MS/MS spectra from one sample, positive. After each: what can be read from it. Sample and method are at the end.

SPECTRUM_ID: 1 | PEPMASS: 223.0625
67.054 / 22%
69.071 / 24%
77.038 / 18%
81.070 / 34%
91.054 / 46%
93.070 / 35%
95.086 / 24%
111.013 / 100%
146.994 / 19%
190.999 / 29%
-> Low-mass fragments fit 95.086 C7H11+, 93.070 C7H9+, 91.054 C7H7+, 81.070 C6H9+, 77.038 C6H5+, 67.054 C5H7+. Often a marker: 91.054 (benzyl or tropylium); isomers are possible. Formula: undetermined. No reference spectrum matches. Observed at 8.2 min.

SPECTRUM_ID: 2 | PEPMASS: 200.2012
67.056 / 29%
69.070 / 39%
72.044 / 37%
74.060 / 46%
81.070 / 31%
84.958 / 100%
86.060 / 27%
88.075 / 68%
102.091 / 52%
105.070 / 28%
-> Likely formula C12H25NO ([M+H]+, ion C12H26NO+). Much of the strong signal is not assigned to this ion. Observed at 8.2 min.

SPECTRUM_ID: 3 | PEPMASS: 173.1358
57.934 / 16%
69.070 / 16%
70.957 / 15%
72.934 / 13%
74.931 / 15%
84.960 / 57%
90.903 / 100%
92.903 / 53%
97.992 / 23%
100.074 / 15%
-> Low-mass fragments fit 69.070 C5H9+. Formula: undetermined. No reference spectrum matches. Observed at 8.4 min.

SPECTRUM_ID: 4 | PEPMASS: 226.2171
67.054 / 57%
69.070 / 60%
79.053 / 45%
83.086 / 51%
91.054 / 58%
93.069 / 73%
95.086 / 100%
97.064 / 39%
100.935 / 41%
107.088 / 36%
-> Likely formula C14H27NO ([M+H]+, ion C14H28NO+). Observed at 8.6 min.

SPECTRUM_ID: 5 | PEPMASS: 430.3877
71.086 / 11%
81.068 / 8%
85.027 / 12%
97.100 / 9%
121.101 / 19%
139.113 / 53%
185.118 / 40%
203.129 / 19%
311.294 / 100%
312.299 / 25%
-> Low-mass fragments fit 121.101 C9H13+, 97.100 C7H13+, 71.086 C5H11+. Formula: undetermined. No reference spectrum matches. Observed at 8.7 min.

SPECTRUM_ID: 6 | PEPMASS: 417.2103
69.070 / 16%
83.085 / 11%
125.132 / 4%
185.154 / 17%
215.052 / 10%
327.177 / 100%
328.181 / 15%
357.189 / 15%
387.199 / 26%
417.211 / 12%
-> Losses from the precursor: CH2O to 387.199, C2H4O2 to 357.189. Low-mass fragments fit 83.085 C6H11+, 69.070 C5H9+. Ranked ion formulas (unconfirmed): C24H33O4S+ 0.22. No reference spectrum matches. Observed at 8.8 min.

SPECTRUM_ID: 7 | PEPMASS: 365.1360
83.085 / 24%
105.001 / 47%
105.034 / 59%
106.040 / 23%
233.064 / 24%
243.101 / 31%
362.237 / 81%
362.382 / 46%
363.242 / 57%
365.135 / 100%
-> Low-mass fragments fit 83.085 C6H11+. Formula: undetermined. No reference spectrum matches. Observed at 8.9 min.

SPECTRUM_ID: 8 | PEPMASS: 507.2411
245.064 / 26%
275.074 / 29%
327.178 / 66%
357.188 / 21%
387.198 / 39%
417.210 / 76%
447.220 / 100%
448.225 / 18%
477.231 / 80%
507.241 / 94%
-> Losses from the precursor: CH2O to 477.231, C2H4O2 to 447.220, C6H12O6 to 327.178. Ranked ion formulas (unconfirmed): C27H39O7S+ 0.10. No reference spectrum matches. Observed at 8.9 min.

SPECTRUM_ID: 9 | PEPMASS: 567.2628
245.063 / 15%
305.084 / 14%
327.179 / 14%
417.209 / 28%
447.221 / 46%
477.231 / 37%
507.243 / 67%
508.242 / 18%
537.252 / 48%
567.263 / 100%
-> Losses from the precursor: CH2O to 537.252, C2H4O2 to 507.243. Formula: undetermined. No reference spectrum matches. Observed at 8.9 min.

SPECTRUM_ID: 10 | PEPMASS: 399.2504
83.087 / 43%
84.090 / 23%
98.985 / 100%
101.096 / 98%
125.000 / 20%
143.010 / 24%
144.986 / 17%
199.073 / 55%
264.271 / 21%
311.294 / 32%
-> Tentatively Tri(butoxyethyl)phosphate, CCCCOCCOP(=O)(OCCOCCCC)OCCOCCCC (C18H39O7P, [M+H]+). Observed at 9.0 min.

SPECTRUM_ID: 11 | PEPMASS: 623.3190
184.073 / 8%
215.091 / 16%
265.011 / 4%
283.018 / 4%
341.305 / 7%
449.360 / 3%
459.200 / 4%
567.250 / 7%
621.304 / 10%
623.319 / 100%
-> Formula: undetermined. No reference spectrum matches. Observed at 9.0 min.

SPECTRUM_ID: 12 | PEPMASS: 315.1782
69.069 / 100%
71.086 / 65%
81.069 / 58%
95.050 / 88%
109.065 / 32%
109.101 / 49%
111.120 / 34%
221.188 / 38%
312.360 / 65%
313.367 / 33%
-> Low-mass fragments fit 109.101 C8H13+, 95.050 C6H7O+, 81.069 C6H9+, 71.086 C5H11+, 69.069 C5H9+. Formula: undetermined. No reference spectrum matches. Observed at 9.1 min.

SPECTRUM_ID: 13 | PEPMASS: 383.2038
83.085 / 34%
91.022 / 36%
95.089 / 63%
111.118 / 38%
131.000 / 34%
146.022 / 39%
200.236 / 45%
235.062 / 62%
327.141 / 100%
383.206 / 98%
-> Losses from the precursor: C4H8 to 327.141. Low-mass fragments fit 83.085 C6H11+. Formula: undetermined. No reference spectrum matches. Observed at 9.2 min.

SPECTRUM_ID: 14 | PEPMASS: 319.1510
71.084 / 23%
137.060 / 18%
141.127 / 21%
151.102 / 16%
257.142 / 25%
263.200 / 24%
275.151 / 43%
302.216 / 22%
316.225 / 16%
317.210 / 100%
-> Formula: undetermined. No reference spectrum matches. Observed at 9.2 min.

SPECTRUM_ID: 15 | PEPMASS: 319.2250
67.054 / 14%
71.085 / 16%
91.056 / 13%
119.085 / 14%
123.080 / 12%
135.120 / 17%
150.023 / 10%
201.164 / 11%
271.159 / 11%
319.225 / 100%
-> Best ion formula, uncertain: C20H31O3+. This spectrum alone may not be enough to confirm it. Observed at 9.5 min.

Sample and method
Sample origin: Pseudomonas psychrophila
Sample metadata: strain: JB418; medium: 10% cheese curd agar; extract: acetonitrile; method: Bruker Impact II qTOF, 100% methanol
Data set: 20200311 Pseudomonas psychrophila sp JB418 MS2
